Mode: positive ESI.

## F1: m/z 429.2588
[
[83.0611,317] C4H7N2+
[84.0451,687] C4H6NO+
[95.0861,182] C7H11+
[101.0715,175] C4H9N2O+
[102.0555,263] C4H8NO2+
[129.0661,1000] C5H9N2O2+
[130.0501,842] C5H8NO3+
[139.0755,302] C8H11O2+
[147.0766,639] C5H11N2O3+
[153.0912,185] C9H13O2+
[201.1640,279] C15H21+
[219.1746,263] C15H23O+
[237.1850,446] C15H25O2+
[265.1800,302] C16H25O3+
[282.2065,597] C16H28NO3+
[300.2173,240] C16H30NO4+
[348.2173,249] C20H30NO4+
[393.2384,536] C21H33N2O5+
]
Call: Ion formula probably C21H37N2O7+. Retention time: 332 s.

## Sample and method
Organism or sample type: Mus musculus
MS platform: Q Exactive
Preparation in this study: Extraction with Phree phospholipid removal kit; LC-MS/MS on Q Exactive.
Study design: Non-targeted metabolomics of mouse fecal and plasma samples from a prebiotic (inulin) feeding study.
Extract: Phree phospholipid removal kit
Material: feces
Treatment: inulin prebiotic
Project: Plasma and Fecal Samples
